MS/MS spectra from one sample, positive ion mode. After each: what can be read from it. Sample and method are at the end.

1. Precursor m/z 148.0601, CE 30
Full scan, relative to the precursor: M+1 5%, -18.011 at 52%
strong (>30%): 84.0448 [C4H6NO+ (CH2O2 + H2O lost)] 102.0552 [C4H8NO2+ (CH2O2 lost)] 130.0495 [C5H8NO3+ (H2O lost)]
medium (5-30%): 104.9777 127.9005 131.0540 148.0599 [C5H10NO4+ precursor]
-> [M+H]+ of C5H9NO4, probably glutamic acid, NC(CCC(=O)O)C(=O)O. Likely class: Carboxylic acids and derivatives. Confidence 0.80. Retention 83 s.
Possible structures for C5H9NO4 [M+H]+ (probability): glutamic acid, NC(CCC(=O)O)C(=O)O 80% | something else 20%

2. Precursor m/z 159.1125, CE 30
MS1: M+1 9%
strong (>30%): 72.0452 [C3H6NO+ (C4H9NO lost)] 114.0553 [C5H8NO2+ (C2H7N lost)]
medium (5-30%): 72.9378 159.1125 [C7H15N2O2+ precursor]
weak (<5%): 70.0292 71.0499 73.0485 83.0496 90.9481 95.0863 99.0443 113.0603 141.0549 141.9586
-> [M+H]+ of C7H14N2O2; a weak lead is N,N-dimethylmorpholine-4-carboxamide, CN(C)C(=O)N1CCOCC1 or something close to it. Confidence 0.51. Retention 98 s.
Possible structures for C7H14N2O2 [M+H]+ (probability): N,N-dimethylmorpholine-4-carboxamide, CN(C)C(=O)N1CCOCC1 40% | something else 60%

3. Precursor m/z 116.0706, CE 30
strong (>30%): 70.0662 [C4H8N+ (CH2O2 lost)] 116.0710 [C5H10NO2+ precursor]
medium (5-30%): 88.0761 [C4H10NO+ (CO lost)]
weak (<5%): 56.0506 58.9960 71.0692 72.0451 [C3H6NO+ (C2H4O lost)] 84.0446 [C4H6NO+ (CH4O lost)] 84.9605
-> [M+H]+ of C5H9NO2; best candidate, uncertain: Proline, O=C(O)C1CCCN1. This spectrum alone may not be enough to confirm it. Confidence 0.53. Retention 101 s.
Possible structures for C5H9NO2 [M+H]+ (probability): Proline, O=C(O)C1CCCN1 53% | something else 47%

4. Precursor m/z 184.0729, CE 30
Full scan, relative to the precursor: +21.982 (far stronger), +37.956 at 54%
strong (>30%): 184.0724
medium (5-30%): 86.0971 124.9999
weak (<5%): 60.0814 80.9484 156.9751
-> Precursor loses C3H9N to 124.9999, H3PO4 to 86.0971. Ranked ion formulas (unconfirmed): C5H15NO4P+ 0.74. If C5H15NO4P+: assigned ions: 124.9999 C2H6O4P+, 86.0971 C5H12N+, 60.0814 C3H10N+. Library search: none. Retention 69 s.

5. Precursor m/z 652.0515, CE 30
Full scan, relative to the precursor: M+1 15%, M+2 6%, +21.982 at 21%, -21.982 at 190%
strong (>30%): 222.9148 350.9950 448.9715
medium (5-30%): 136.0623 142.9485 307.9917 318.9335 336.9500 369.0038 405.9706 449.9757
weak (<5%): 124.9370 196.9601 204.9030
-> Likely inorganic or metal-containing ion. Confidence 0.80. Retention 91 s.

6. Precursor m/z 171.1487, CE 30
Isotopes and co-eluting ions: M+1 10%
strong (>30%): 89.0717 [C3H9N2O+ (C6H10 lost)] 171.1494 [C9H19N2O+ precursor]
medium (5-30%): 72.0453 [C3H6NO+ (C6H13N lost)]
weak (<5%): 55.0552 69.0707 71.0499 83.0863 [C6H11+ (C3H8N2O lost)] 92.0497 [C6H6N+ (C3H13NO lost)] 93.0580 111.0444 135.1176 142.0322 143.0363 153.0903
-> [M+H]+ of C9H18N2O; best candidate, uncertain: 3-Cyclohexyl-1,1-dimethylurea, CN(C)C(=O)NC1CCCCC1. Confidence 0.65. Retention 103 s.
Possible structures for C9H18N2O [M+H]+ (probability): 3-Cyclohexyl-1,1-dimethylurea, CN(C)C(=O)NC1CCCCC1 65% | something else 35%

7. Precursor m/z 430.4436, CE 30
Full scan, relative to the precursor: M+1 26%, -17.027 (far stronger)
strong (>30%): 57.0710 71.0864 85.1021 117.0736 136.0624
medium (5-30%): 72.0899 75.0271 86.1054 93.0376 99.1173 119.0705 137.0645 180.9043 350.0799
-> Small ions: 136.0624 C5H6N5+, 119.0705 C5H11O3+, 99.1173 C7H15+. Formula: undetermined. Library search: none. Retention 94 s.

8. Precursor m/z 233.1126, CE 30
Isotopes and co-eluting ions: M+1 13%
strong (>30%): 72.0817 [C4H10N+]
weak (<5%): 55.0552 70.0012 73.0852 116.0708 134.0275 143.9879 170.0810 174.0194 233.1125 [C9H17N2O5+ precursor]
-> Likely H-val-asp-oh, CC(C)C(N)C(=O)NC(CC(=O)O)C(=O)O or a close isomer (C9H16N2O5, [M+H]+). Likely class: Carboxylic acids and derivatives. Confidence 0.71. Retention 93 s.
Possible structures for C9H16N2O5 [M+H]+ (probability): H-val-asp-oh, CC(C)C(N)C(=O)NC(CC(=O)O)C(=O)O 71% | something else 29%

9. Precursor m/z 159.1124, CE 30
strong (>30%): 72.0452 [C3H6NO+ (C4H9NO lost)] 90.9770 114.0555 [C5H8NO2+ (C2H7N lost)] 159.1120 [C7H15N2O2+ precursor]
medium (5-30%): 142.0856
weak (<5%): 70.0295 72.9378 74.0608 87.0443 95.0863 100.0760 112.0759 131.9738 141.0660
-> [M+H]+ of C7H14N2O2; best candidate, uncertain: N,N-dimethylmorpholine-4-carboxamide, CN(C)C(=O)N1CCOCC1. Confidence 0.51. Retention 84 s.
Possible structures for C7H14N2O2 [M+H]+ (probability): N,N-dimethylmorpholine-4-carboxamide, CN(C)C(=O)N1CCOCC1 51% | something else 49%

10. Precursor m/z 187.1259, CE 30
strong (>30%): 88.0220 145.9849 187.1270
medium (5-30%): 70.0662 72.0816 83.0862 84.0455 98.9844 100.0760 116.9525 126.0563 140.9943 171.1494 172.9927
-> Small ions: 83.0862 C6H11+. Formula: undetermined. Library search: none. Retention 91 s.

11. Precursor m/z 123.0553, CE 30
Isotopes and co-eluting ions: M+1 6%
strong (>30%): 123.0558 [C6H7N2O+ precursor]
medium (5-30%): 80.0504 [C5H6N+ (HNCO lost)]
weak (<5%): 78.0343 [C5H4N+ (CH3NO lost)] 96.0450 [C5H6NO+ (HCN lost)] 106.0291 [C6H4NO+ (NH3 lost)]
-> [M+H]+ of C6H6N2O, probably Nicotinamide, NC(=O)c1cccnc1. Likely class: Pyridines and derivatives. Confidence 0.90. Retention 100 s.
Possible structures for C6H6N2O [M+H]+ (probability): Nicotinamide, NC(=O)c1cccnc1 90% | something else 10%

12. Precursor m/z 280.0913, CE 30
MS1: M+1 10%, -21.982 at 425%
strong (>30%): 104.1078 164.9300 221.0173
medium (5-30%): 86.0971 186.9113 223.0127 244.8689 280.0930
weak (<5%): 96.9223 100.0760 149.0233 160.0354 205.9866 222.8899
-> The ion is C8H20NNaO6P+. Some main peaks are unassigned, so the spectrum may be mixed. Retention 82 s.

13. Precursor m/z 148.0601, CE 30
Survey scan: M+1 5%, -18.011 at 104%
strong (>30%): 84.0455 [C4H6NO+ (CH2O2 + H2O lost)] 102.0552 [C4H8NO2+ (CH2O2 lost)] 130.0494 [C5H8NO3+ (H2O lost)]
medium (5-30%): 58.8892 70.9625 106.0499 [C3H8NO3+ (C2H2O lost)] 148.0599 [C5H10NO4+ precursor]
-> [M+H]+ of C5H9NO4, probably glutamic acid, NC(CCC(=O)O)C(=O)O. Confidence 0.79. Retention 94 s.
Possible structures for C5H9NO4 [M+H]+ (probability): glutamic acid, NC(CCC(=O)O)C(=O)O 79% | something else 21%

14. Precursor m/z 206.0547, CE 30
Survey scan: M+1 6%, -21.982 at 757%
strong (>30%): 146.9824 [C2H5NaO4P+ (C3H9N lost)] 206.0566 [C5H14NNaO4P+ precursor]
medium (5-30%): 80.9484 86.0971 [C5H12N+] 130.0495 148.0596
weak (<5%): 76.0401 84.0448 [C4H6NO+] 102.0551 142.0501 159.0777 170.0440 187.0714 189.0135
-> [M+Na]+ of C5H14NO4P, probably Phosphocholine, C[N+](C)(C)CCOP(=O)([O-])O. Likely class: Organic phosphoric acids and derivatives. Confidence 0.72. Retention 77 s.
Possible structures for C5H14NO4P [M+Na]+ (probability): Phosphocholine, C[N+](C)(C)CCOP(=O)([O-])O 72% | something else 28%

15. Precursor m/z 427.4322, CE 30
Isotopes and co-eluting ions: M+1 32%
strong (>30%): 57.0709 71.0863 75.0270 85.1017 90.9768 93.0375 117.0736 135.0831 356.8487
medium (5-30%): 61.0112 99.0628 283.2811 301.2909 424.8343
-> Small ions: 85.1017 C6H13+, 71.0863 C5H11+. Formula: undetermined. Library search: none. Retention 65 s.

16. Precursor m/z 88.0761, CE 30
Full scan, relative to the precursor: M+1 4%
strong (>30%): 88.0763 [C4H10NO+ precursor]
medium (5-30%): 70.0657 [C4H8N+ (H2O lost)]
weak (<5%): 56.0502 58.0659 60.0452 69.0707 71.0136 72.0452 72.9989
-> The ion is C4H10NO+. Confidence 0.92. Retention 83 s.
Possible structures (probability): Diethanolamine, OCCNCCO as [M+H-H2O]+ 28% | 1,2-dimethylaziridin-2-ol, CN1CC1(C)O as [M+H]+ 5% | 2-(1-Aziridinyl)ethanol, OCCN1CC1 as [M+H]+ 4% | something else 63%

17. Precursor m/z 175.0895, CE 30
strong (>30%): 88.0222 [C3H6NS+ (C4H9NO lost)] 130.0327 [C5H8NOS+ (C2H7N lost)]
medium (5-30%): 60.0567 70.0657 [C4H8N+] 112.0759 [C6H10NO+ (CH5NS lost)] 114.0554 116.0711 158.0269
weak (<5%): 62.9903 95.0162 114.9572 117.9798 131.0355 146.0272
-> Ion C7H15N2OS+, likely [M+H]+ of C7H14N2OS; structure open. Confidence 0.87. Retention 89 s.
Possible structures for C7H14N2OS [M+H]+ (probability): N,N-dimethylmorpholine-4-carbothioamide, CN(C)C(=S)N1CCOCC1 36% | something else 64%

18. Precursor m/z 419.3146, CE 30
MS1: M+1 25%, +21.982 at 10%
strong (>30%): 57.0709 [C4H9+] 71.0863 [C5H11+] 85.1018 [C6H13+] 149.0231 [C8H5O3+]
medium (5-30%): 164.9300 200.9766
weak (<5%): 72.0899 86.1054 150.0273 167.0331 186.9116 192.0238 302.9238 320.9360
-> Ion C26H43O4+, likely [M+H]+ of C26H42O4; structure open. This spectrum alone may not be enough to confirm it. Confidence 0.71. Retention 90 s.

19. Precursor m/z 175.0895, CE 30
strong (>30%): 88.0222 [C3H6NS+ (C4H9NO lost)] 130.0326 [C5H8NOS+ (C2H7N lost)]
medium (5-30%): 60.0567 70.0657 [C4H8N+] 116.0710 134.0188 158.0925 159.0760
weak (<5%): 86.0062 95.0160 114.9571 128.0708 131.0355 137.0630
-> Ion formula probably C7H15N2OS+. Confidence 0.51. Retention 79 s.

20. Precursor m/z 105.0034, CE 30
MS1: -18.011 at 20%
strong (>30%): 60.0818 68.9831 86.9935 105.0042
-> Likely magnesium adduct ion: MgCH5O4+. This scan alone may not settle the call. Confidence 0.90. Retention 69 s.

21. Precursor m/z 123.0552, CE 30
strong (>30%): 123.0558 [C6H7N2O+ precursor]
medium (5-30%): 80.0504 [C5H6N+ (HNCO lost)] 81.0452 [C4H5N2+ (C2H2O lost)] 95.0608 [C5H7N2+ (CO lost)]
weak (<5%): 67.0552 [C5H7+ (CN2O lost)] 72.0922 79.0550 90.9037 96.0451 [C5H6NO+ (HCN lost)] 112.0399
-> Ion C6H7N2O+, likely [M+H]+ of C6H6N2O; structure open. Confidence 0.81. Retention 89 s.
Possible structures (probability): 2-Acetylpyrazine, CC(=O)c1cnccn1 as [M+H]+ 39% | imidazole propionate, O=C(O)CCc1c[nH]cn1 as [M+H-H2O]+ 7% | something else 54%

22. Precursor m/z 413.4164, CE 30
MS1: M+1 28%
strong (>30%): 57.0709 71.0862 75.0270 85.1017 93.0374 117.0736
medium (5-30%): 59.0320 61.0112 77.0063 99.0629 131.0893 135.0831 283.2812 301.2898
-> Small ions: 85.1017 C6H13+, 71.0862 C5H11+. Formula: undetermined. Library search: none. Retention 86 s.

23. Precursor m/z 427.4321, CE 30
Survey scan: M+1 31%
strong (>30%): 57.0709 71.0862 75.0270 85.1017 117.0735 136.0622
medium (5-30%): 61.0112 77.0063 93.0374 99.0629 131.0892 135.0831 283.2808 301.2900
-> Small ions: 136.0622 C5H6N5+, 85.1017 C6H13+, 71.0862 C5H11+. Formula: undetermined. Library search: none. Retention 99 s.

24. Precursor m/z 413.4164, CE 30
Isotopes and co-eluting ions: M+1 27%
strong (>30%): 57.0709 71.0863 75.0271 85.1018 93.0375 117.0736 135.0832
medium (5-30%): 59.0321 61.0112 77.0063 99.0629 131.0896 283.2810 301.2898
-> Small ions: 85.1018 C6H13+. Formula: undetermined. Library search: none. Retention 97 s.

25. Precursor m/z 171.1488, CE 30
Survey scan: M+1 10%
strong (>30%): 89.0717 [C3H9N2O+ (C6H10 lost)] 171.1494 [C9H19N2O+ precursor]
medium (5-30%): 72.0452 [C3H6NO+ (C6H13N lost)]
weak (<5%): 55.0552 69.0707 83.0862 [C6H11+ (C3H8N2O lost)] 92.0495 [C6H6N+ (C3H13NO lost)] 93.0578 106.9641 111.0444 125.0966 135.1176 152.0323 153.1281
-> [M+H]+ of C9H18N2O; best candidate, uncertain: 3-Cyclohexyl-1,1-dimethylurea, CN(C)C(=O)NC1CCCCC1. Confidence 0.66. Retention 93 s.
Possible structures for C9H18N2O [M+H]+ (probability): 3-Cyclohexyl-1,1-dimethylurea, CN(C)C(=O)NC1CCCCC1 66% | something else 34%

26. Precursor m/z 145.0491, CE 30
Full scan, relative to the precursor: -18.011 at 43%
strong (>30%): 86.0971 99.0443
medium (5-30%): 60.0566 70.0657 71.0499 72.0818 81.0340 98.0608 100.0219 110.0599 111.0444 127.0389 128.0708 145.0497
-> Precursor loses H2O to 127.0389, CH2O2 to 99.0443, C2H2O3 to 71.0499. Small ions: 111.0444 C6H7O2+, 99.0443 C5H7O2+, 81.0340 C5H5O+. Formula: undetermined. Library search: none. Retention 102 s.

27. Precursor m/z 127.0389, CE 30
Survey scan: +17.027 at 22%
strong (>30%): 127.0392 [C6H7O3+ precursor]
medium (5-30%): 71.0499 [C4H7O+ (C2O2 lost)] 81.0340 [C5H5O+ (CH2O2 lost)] 82.0656 100.0760 109.0291 [C6H5O2+ (H2O lost)]
weak (<5%): 53.0394 [C4H5+ (C2H2O3 lost)] 55.0188 [C3H3O+ (C3H4O2 lost)] 99.0443 [C5H7O2+ (CO lost)] 110.0610
-> The ion is C6H7O3+. Confidence 1.00. Retention 101 s.

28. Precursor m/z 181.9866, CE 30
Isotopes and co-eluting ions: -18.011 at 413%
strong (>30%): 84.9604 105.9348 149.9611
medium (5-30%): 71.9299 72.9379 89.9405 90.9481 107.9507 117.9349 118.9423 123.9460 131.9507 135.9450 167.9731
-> Likely inorganic or metal-containing ion. Confidence 0.80. Retention 62 s.

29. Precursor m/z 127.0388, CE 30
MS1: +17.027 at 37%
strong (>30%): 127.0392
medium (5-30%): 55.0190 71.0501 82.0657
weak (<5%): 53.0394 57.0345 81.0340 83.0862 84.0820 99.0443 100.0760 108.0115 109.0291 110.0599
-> The ion is C6H7O3+. Retention 88 s.

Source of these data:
Organism or sample type: Homo sapiens
Acquired on: Agilent 6545 QTOF
Extract: 80% methanol
Material: breast cancer cells
Genotype: control (empty vector)
Strain: MDA-MB-231
Run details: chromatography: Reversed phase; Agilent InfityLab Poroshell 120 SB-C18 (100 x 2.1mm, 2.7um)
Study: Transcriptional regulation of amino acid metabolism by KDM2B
